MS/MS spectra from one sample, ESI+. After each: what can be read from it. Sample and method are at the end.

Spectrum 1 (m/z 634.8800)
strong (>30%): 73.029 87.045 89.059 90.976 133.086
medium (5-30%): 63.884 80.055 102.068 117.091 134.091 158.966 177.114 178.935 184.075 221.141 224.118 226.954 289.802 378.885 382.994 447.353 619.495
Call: Reads as inorganic or metal-containing ion. This scan alone may not settle the call. (p = 0.73). Eluted at 462 s.

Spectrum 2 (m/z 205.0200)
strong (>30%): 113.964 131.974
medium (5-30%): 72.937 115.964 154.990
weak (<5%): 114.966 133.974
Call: Reads as inorganic or metal-containing ion. (p = 0.80). Eluted at 462 s.

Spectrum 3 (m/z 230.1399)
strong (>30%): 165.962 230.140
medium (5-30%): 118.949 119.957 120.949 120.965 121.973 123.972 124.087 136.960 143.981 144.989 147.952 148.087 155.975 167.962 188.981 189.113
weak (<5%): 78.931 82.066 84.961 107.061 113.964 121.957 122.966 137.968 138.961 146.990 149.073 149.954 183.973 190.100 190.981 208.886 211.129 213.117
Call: Ion formula probably C12H16N5+. This scan alone may not settle the call. Some main peaks are unassigned, so the spectrum may be mixed. Eluted at 463 s.

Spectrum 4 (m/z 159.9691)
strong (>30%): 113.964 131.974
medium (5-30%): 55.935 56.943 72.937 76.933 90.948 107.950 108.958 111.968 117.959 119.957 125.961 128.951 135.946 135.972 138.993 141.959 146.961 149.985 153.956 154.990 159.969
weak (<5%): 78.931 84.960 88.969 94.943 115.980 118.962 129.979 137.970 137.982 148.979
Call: Reads as inorganic or metal-containing ion. (p = 0.80). Eluted at 463 s.

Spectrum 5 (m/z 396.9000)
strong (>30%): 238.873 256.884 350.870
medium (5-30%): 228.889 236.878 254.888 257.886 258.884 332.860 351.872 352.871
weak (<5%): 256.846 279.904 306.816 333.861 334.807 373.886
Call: Reads as inorganic or metal-containing ion. (p = 0.80). Eluted at 465 s.

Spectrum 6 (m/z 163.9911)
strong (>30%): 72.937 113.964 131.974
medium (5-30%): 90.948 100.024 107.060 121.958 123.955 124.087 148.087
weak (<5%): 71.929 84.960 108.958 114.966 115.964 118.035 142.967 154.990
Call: Reads as inorganic or metal-containing ion. (p = 0.80). Eluted at 466 s.

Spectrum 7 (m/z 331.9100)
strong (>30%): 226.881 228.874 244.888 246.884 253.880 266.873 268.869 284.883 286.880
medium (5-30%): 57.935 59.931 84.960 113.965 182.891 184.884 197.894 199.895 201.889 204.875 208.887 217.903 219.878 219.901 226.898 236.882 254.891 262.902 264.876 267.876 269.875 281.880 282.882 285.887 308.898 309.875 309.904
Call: Reads as inorganic or metal-containing ion. (p = 0.80). Eluted at 467 s.

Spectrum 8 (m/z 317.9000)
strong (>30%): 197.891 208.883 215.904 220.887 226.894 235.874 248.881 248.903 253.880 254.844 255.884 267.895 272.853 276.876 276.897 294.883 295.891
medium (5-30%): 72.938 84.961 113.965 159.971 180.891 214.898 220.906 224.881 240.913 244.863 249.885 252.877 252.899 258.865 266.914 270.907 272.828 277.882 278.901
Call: Reads as inorganic or metal-containing ion. (p = 0.80). Eluted at 470 s.

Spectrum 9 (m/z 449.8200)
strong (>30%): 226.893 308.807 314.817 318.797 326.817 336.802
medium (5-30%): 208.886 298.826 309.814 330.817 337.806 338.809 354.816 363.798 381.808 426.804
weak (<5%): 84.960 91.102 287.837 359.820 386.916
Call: Reads as inorganic or metal-containing ion. (p = 0.80). Eluted at 471 s.

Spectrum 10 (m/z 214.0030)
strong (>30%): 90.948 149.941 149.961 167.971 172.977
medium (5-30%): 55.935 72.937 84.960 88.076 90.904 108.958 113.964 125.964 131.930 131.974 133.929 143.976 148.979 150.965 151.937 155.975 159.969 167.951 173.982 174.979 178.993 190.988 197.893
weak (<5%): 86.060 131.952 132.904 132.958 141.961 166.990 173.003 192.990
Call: Reads as inorganic or metal-containing ion. (p = 0.80). Eluted at 471 s.

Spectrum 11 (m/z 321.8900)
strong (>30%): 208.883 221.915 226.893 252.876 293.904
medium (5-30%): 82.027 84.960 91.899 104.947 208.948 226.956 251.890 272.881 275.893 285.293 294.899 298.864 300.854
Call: Reads as inorganic or metal-containing ion. (p = 0.80). Eluted at 478 s.

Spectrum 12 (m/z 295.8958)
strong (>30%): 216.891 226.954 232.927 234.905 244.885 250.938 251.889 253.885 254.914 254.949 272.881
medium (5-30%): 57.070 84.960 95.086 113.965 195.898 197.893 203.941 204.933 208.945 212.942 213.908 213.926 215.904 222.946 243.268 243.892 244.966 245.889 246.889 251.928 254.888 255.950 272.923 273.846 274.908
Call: Reads as inorganic or metal-containing ion. (p = 0.80). Eluted at 481 s.

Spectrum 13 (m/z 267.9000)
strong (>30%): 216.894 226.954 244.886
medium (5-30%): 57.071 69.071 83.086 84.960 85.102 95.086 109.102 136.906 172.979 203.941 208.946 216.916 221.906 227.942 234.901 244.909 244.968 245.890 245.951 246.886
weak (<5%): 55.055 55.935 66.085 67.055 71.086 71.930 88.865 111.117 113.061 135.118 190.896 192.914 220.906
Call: Reads as inorganic or metal-containing ion. (p = 0.80). Eluted at 493 s.

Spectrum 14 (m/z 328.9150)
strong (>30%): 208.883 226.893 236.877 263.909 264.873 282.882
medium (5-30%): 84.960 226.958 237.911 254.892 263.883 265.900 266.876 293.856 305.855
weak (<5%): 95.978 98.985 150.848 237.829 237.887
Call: Reads as inorganic or metal-containing ion. (p = 0.80). Eluted at 495 s.

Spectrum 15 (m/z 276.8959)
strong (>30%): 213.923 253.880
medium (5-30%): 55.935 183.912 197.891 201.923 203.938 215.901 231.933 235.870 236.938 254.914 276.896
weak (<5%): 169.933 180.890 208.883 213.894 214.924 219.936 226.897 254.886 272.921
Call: Reads as inorganic or metal-containing ion. (p = 0.80). Eluted at 497 s.

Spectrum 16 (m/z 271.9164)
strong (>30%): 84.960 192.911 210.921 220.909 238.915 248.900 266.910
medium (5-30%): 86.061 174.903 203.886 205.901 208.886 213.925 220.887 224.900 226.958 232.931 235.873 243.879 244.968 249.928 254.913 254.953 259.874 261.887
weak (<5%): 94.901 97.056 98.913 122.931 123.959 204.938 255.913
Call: Reads as inorganic or metal-containing ion. (p = 0.80). Eluted at 498 s.

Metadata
Sample origin: Homo sapiens
Acquired on: Q Exactive
Preparation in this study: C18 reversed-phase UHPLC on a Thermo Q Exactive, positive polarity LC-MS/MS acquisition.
Material: feces
Method: C18 RP-UHPLC, positive mode, Q Exactive
Study: ONR HumanStudy
Tags: Sleep
Repository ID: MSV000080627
